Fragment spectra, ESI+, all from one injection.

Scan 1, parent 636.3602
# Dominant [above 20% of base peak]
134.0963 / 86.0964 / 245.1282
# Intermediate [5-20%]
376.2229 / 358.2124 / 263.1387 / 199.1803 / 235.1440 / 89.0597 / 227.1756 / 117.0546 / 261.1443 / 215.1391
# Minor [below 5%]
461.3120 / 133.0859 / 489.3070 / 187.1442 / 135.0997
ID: Small ions: 134.0963 C9H12N+, 117.0546 C5H9O3+, 89.0597 C4H9O2+, 86.0964 C5H12N+. Formula: undetermined. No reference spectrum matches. RT = 142 s

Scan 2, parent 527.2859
# Dominant [above 20% of base peak]
72.0810 [C4H10N+] / 120.0807 [C8H10N+] / 219.1489 [C13H19N2O+] / 247.1441 [C14H19N2O2+] / 86.0964 [C5H12N+] / 281.1492 [C14H21N2O4+]
# Intermediate [5-20%]
70.0656 [C4H8N+] / 182.0824 / 136.0760 [C8H10NO+] / 346.2137 / 84.0809 [C5H10N+] / 265.1552 [C14H21N2O3+] / 128.0711 [C6H10NO2+]
# Minor [below 5%]
199.1456 / 229.1541 [C11H21N2O3+] / 263.1378 [C14H19N2O3+] / 159.0918 [C10H11N2+]
ID: [M+H]+ of C28H38N4O6; a weak lead is Val-Phe-Val-Tyr, CC(C)C(N)C(=O)NC(Cc1ccccc1)C(=O)NC(C(=O)NC(Cc1ccc(O)cc1)C(=O)O)C(C)C or something close to it. Confidence 0.52. RT = 160 s.
Structure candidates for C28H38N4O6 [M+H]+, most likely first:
  Bilaid B, CC(C)C(NC(=O)C(N)Cc1ccccc1)C(=O)NC(C(=O)NC(Cc1ccc(O)cc1)C(=O)O)C(C)C: 0.30
  Val-Phe-Val-Tyr, CC(C)C(N)C(=O)NC(Cc1ccccc1)C(=O)NC(C(=O)NC(Cc1ccc(O)cc1)C(=O)O)C(C)C: 0.10
  none of these: 0.60

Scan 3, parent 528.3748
# Dominant [above 20% of base peak]
86.0964 [C5H12N+] / 199.1804 [C11H23N2O+] / 284.1962 [C14H26N3O3+] / 227.1753 [C12H23N2O2+] / 143.1178 [C7H15N2O+]
# Intermediate [5-20%]
136.0756 [C8H10NO+] / 369.2865 [C19H37N4O3+ loss of C7H13NO3] / 171.1127 [C8H15N2O2+] / 70.0654 [C4H8N+] / 72.0810 [C4H10N+] / 397.2806 [C20H37N4O4+ loss of C6H13NO2] / 229.1548 [C11H21N2O3+]
ID: [M+H]+ of C26H49N5O6; a weak lead is CC(C)CC(N)C(=O)NC(C(=O)NC(C)C(=O)NC(CC(C)C)C(=O)NC(CC(C)C)C(=O)O)C(C)C or something close to it. Confidence 0.50. RT = 152 s

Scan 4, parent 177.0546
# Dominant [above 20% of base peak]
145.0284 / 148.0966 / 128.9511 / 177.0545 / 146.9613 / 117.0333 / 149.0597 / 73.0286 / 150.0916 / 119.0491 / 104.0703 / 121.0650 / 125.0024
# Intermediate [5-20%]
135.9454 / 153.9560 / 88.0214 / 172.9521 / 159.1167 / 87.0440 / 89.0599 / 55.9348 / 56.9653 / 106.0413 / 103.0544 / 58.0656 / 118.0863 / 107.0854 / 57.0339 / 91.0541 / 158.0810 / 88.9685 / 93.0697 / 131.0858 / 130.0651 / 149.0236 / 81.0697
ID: C10H9O3+; most likely C10H8O3 as [M+H]+. No structure assigned. RT = 159 s

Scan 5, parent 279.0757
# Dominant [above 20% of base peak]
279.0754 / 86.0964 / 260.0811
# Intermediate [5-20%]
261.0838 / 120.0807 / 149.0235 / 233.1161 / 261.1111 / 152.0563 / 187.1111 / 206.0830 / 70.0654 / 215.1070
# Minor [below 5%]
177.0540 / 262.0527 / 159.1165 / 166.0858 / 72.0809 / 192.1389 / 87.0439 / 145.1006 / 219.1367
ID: Small ions: 120.0807 C8H10N+, 86.0964 C5H12N+, 70.0654 C4H8N+. Formula: undetermined. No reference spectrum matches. RT = 137 s

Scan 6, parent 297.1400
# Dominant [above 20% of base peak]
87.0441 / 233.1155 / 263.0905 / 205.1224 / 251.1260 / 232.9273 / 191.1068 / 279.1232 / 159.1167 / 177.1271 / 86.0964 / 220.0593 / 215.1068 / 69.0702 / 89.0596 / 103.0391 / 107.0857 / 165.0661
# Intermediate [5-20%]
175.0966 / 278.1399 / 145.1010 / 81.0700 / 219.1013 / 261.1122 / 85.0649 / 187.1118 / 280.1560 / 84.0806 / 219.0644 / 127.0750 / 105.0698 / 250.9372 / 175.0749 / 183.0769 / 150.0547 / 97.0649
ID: Small ions: 159.1167 C12H15+, 145.1010 C11H13+, 107.0857 C8H11+, 105.0698 C8H9+, 97.0649 C6H9O+, 89.0596 C4H9O2+, 87.0441 C4H7O2+, 86.0964 C5H12N+, 85.0649 C5H9O+, 84.0806 C5H10N+, 81.0700 C6H9+, 69.0702 C5H9+. Formula: undetermined. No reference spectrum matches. RT = 146 s

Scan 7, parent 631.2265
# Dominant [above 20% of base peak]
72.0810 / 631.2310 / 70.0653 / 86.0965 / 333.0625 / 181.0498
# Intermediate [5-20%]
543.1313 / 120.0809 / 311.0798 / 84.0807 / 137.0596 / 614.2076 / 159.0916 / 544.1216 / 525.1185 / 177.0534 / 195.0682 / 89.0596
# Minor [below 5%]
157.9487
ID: Small ions: 159.0916 C10H11N2+, 120.0809 C8H10N+, 89.0596 C4H9O2+, 86.0965 C5H12N+, 84.0807 C5H10N+, 72.0810 C4H10N+, 70.0653 C4H8N+. Formula: undetermined. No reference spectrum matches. RT = 156 s

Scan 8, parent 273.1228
# Dominant [above 20% of base peak]
84.0809 [C5H10N+ loss of C10H7NO3] / 273.1230 [C15H17N2O3+ precursor] / 162.0549 [C9H8NO2+ loss of C6H9NO]
ID: Best ion formula, uncertain: C15H17N2O3+. Confidence 0.64. RT = 133 s

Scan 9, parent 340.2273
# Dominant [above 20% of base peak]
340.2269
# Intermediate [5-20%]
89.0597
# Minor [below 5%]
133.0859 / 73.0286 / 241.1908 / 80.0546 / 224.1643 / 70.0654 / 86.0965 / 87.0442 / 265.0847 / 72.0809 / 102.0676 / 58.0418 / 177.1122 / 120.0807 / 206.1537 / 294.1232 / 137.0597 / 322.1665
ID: Small ions: 120.0807 C8H10N+, 89.0597 C4H9O2+, 87.0442 C4H7O2+, 86.0965 C5H12N+, 73.0286 C3H5O2+, 72.0809 C4H10N+, 70.0654 C4H8N+. Formula: undetermined. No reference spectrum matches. RT = 133 s

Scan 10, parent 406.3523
# Dominant [above 20% of base peak]
406.3499 [C22H48NO5+ precursor] / 86.0965 [C5H12N+] / 388.3415 [C22H46NO4+ loss of H2O] / 371.1125 / 370.3313 [C22H44NO3+ loss of 2 H2O] / 352.3202 [C22H42NO2+ loss of 3 H2O] / 334.3093 [C22H40NO+ loss of H8O4] / 70.0653 [C4H8N+] / 74.0603 [C3H8NO+] / 149.0601 / 195.0646 / 161.0596 / 57.0703 [C4H9+] / 95.0854 [C7H11+] / 203.0688
# Intermediate [5-20%]
327.1211 / 236.2014 / 133.1010 [C10H13+] / 81.0701 [C6H9+] / 372.1168 / 72.0810 [C4H10N+] / 309.0961 / 159.0913 / 69.0703 [C5H9+] / 105.0696 [C8H9+] / 121.1008 [C9H13+] / 254.2116 / 388.2926 / 119.0855 [C9H11+] / 188.0708 / 84.0807 [C5H10N+] / 135.1167 [C10H15+] / 55.0546 [C4H7+] / 93.0699 [C7H9+] / 343.1910 / 107.0855 [C8H11+]
ID: C22H48NO5+; most likely C22H47NO5 as [M+H]+. No structure assigned. Confidence 0.76. RT = 159 s.
Structure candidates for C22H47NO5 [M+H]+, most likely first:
  2-amino-12,16-dimethylicosane-3,5,10,14,15-pentol, CCCCC(C)C(O)C(O)CC(C)CC(O)CCCCC(O)CC(O)C(C)N: 0.43
  1-amino-12,16-dimethylicosane-3,5,10,14,15-pentol, CCCCC(C)C(O)C(O)CC(C)CC(O)CCCCC(O)CC(O)CCN: 0.07
  2-amino-12,16-dimethylicosane-3,4,10,14,15-pentol, CCCCC(C)C(O)C(O)CC(C)CC(O)CCCCCC(O)C(O)C(C)N: 0.04
  none of these: 0.46

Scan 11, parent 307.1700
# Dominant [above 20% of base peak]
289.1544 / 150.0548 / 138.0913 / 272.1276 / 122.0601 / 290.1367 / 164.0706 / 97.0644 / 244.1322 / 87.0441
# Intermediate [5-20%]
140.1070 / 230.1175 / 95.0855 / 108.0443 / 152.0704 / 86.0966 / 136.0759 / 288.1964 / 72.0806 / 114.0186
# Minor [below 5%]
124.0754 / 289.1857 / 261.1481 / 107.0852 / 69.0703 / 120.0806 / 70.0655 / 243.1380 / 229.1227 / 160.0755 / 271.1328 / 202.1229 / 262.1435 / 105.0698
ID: Small ions: 95.0855 C7H11+, 87.0441 C4H7O2+, 86.0966 C5H12N+, 72.0806 C4H10N+. Formula: undetermined. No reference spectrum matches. RT = 149 s

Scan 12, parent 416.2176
# Dominant [above 20% of base peak]
86.0964 [C5H12N+] / 89.0597 / 116.0705 [C5H10NO2+] / 229.1546 [C11H21N2O3+ loss of C11H9NO2] / 133.0859 / 73.0286 [C3H5O2+] / 70.0653 [C4H8N+] / 72.0809 [C4H10N+] / 177.1123
# Intermediate [5-20%]
188.0705 [C11H10NO2+] / 132.1019 [C6H14NO2+] / 177.0547 [C10H9O3+] / 371.2274 / 167.0704 [C9H11O3+] / 120.0810 [C8H10N+] / 87.0441 [C4H7O2+] / 84.0809 [C5H10N+] / 69.0703 [C5H9+] / 239.1410 / 233.0796
# Minor [below 5%]
130.0864 [C6H12NO2+] / 398.2348
ID: Best ion formula, uncertain: C22H30N3O5+. Another ion of the same compound would help confirm this. Confidence 0.66. RT = 149 s

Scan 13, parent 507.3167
# Dominant [above 20% of base peak]
134.0963 [C9H12N+] / 70.0654 [C4H8N+] / 86.0964 [C5H12N+] / 263.1398 [C14H19N2O3+] / 120.0807 [C8H10N+] / 245.1283 [C14H17N2O2+]
# Intermediate [5-20%]
217.1335 [C13H17N2O+] / 72.0810 [C4H10N+] / 177.0545 [C10H9O3+] / 187.1438 [C9H19N2O2+] / 235.1439 [C13H19N2O2+] / 84.0809 [C5H10N+]
# Minor [below 5%]
235.1087 [C12H15N2O3+] / 245.1871 [C12H25N2O3+] / 360.1938 / 215.1395 [C10H19N2O3+]
ID: C26H43N4O6+; most likely C26H42N4O6 as [M+H]+. No structure assigned. Confidence 0.79. RT = 152 s

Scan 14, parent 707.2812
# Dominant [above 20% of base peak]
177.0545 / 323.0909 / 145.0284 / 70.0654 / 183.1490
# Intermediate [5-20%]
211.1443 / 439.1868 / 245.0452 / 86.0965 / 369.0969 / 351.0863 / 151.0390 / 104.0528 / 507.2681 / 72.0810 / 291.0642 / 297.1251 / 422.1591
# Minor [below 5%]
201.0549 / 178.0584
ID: Small ions: 86.0965 C5H12N+, 72.0810 C4H10N+, 70.0654 C4H8N+. Formula: undetermined. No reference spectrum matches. RT = 154 s

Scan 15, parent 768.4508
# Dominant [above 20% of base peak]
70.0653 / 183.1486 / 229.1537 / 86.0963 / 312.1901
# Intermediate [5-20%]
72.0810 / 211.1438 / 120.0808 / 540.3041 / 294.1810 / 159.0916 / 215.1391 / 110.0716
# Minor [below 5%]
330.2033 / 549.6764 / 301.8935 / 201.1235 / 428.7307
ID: Small ions: 159.0916 C10H11N2+, 120.0808 C8H10N+, 86.0963 C5H12N+, 72.0810 C4H10N+, 70.0653 C4H8N+. Formula: undetermined. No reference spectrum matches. RT = 147 s

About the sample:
Source given for the study: environmental samples
Mass spectrometer: Q Exactive
Preparation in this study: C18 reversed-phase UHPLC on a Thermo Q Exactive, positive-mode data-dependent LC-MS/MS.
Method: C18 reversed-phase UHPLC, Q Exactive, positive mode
Study: EMP 500 Metabolomics
Keywords: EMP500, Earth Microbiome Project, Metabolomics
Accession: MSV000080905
